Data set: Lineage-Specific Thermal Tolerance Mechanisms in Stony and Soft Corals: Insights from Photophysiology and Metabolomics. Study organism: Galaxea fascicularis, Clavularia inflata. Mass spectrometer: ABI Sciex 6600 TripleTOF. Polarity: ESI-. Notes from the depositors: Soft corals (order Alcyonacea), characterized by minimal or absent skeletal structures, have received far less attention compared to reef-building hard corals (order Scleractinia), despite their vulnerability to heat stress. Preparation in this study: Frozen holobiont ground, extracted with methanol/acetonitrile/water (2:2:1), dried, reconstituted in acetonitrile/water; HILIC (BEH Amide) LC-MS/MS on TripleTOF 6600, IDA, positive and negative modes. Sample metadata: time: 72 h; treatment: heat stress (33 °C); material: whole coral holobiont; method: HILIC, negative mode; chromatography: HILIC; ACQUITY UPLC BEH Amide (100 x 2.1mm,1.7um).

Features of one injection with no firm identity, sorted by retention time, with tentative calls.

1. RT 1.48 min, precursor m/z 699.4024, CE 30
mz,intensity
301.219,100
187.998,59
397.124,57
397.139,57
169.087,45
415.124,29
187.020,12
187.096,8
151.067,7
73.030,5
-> No annotation.

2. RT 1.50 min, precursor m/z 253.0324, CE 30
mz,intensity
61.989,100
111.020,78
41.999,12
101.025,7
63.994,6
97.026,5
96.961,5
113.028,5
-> Fragments with one fitting formula: 101.025 C4H5O3-. Candidate ion formulas, none certain: C7H13N2O4S2- 0.18. The spectrum may be mixed.

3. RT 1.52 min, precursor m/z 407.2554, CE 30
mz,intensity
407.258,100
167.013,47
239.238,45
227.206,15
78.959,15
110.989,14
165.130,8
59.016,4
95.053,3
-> Composition C20H40O6P-; not identified further.

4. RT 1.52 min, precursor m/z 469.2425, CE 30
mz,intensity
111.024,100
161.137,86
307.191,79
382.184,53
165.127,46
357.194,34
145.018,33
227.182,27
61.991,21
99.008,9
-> Precursor loses C6H10O5 to 307.191. Fragments with one fitting formula: 99.008 C4H3O3-.

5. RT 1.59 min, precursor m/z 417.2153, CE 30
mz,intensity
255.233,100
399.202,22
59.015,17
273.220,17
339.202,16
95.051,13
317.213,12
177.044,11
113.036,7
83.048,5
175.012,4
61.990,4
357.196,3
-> Fragments with one fitting formula: 95.051 C6H7O-, 59.015 C2H3O2-.

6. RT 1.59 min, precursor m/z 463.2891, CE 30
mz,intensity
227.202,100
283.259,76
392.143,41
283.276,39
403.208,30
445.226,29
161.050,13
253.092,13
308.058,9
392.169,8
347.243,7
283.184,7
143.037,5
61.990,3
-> Ion formula probably C23H43O9-. Some main peaks are unassigned, so the spectrum may be mixed.

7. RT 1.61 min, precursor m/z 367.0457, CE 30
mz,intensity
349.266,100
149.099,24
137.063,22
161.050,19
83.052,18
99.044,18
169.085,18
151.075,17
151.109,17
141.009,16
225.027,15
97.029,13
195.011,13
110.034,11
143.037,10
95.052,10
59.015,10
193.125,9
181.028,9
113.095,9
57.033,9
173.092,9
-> Fragments with one fitting formula: 59.015 C2H3O2-. The spectrum may be mixed.

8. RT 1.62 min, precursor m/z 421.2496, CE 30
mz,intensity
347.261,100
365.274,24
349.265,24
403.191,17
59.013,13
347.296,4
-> Fragments with one fitting formula: 59.013 C2H3O2-. Candidate ion formulas, none certain: C26H33N2O3- 0.21. The spectrum may be mixed.

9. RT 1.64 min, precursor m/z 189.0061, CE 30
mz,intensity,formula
59.015,100,C2H3O2-
71.016,31,
44.999,25,CHO2-
89.023,13,
-> Ion formula probably C3H9O7S-. Another ion of the same compound would help confirm this. (p = 0.55)

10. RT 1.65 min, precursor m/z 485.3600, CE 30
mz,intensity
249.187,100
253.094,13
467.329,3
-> Candidate ion formulas, none certain: C26H49N2O6- 0.09. The spectrum may be mixed.

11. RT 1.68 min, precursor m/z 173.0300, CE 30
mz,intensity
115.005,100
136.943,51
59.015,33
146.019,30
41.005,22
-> Precursor loses HCN to 146.019. The spectrum may be mixed.

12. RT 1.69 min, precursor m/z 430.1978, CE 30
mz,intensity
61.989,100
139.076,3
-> No annotation.

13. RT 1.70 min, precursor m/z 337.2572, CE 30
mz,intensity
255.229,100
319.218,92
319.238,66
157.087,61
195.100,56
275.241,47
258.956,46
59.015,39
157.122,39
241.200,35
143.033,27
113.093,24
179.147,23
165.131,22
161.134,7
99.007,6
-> Fragments with one fitting formula: 161.134 C12H17-, 59.015 C2H3O2-.

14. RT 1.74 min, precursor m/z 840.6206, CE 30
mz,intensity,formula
766.551,100,C43H76NO10- (C4H10O lost)
780.602,86,C45H82NO9- (C2H4O2 lost)
790.541,16,
794.616,10,C46H84NO9- (CH2O2 lost)
303.231,10,C20H31O2-
301.221,3,
-> Ion formula probably C47H86NO11-. Likely class: Sphingolipids. Another ion of the same compound would help confirm this. (p = 0.88)

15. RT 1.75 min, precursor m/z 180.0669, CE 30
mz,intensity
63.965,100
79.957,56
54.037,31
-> Ion formula probably C9H10NO3-. A better scan would help confirm this. Some main peaks are unassigned, so the spectrum may be mixed.

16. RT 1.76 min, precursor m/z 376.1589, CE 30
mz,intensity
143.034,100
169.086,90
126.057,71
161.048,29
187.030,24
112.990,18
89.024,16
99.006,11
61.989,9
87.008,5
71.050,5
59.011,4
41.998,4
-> Fragments with one fitting formula: 89.024 C3H5O3-, 87.008 C3H3O3-.

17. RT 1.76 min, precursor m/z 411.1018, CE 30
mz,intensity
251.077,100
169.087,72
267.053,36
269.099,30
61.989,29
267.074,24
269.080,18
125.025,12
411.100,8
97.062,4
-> Fragments with one fitting formula: 125.025 C6H5O3-. The spectrum may be mixed.

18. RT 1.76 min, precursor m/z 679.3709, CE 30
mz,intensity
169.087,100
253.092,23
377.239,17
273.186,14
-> Candidate ion formulas, none certain: C33H59O12S- 0.17.

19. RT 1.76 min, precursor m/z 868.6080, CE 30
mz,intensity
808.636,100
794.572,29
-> Ion formula probably C48H87NO10P-.

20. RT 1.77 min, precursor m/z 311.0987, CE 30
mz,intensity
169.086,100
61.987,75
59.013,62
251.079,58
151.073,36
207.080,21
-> Precursor loses C2H4O2 to 251.079. Fragments with one fitting formula: 59.013 C2H3O2-.

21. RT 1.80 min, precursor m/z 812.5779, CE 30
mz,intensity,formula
752.564,100,C43H79NO7P- (C2H4O2 lost)
738.505,37,C41H73NO8P- (C4H10O lost)
632.585,24,C37H78NO6-
785.532,20,
752.532,16,C43H77O8P-•
768.594,15,C44H83NO7P- (CO2 lost)
650.593,13,C44H76NO2-
794.517,8,
649.599,7,
738.544,7,C42H77NO7P- (C3H6O2 lost)
752.597,6,
810.083,6,
649.556,6,
631.587,6,C38H79O6-
89.024,5,C3H5O3-
-> Tentatively the lipid PE O-38:4 (C43H80NO7P, [M+CH3COO]-). (p = 0.53) The spectrum may be mixed.

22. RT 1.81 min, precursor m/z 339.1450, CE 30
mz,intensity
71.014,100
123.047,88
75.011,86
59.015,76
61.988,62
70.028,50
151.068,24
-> Ion formula probably C17H23O7-. The spectrum may be mixed.
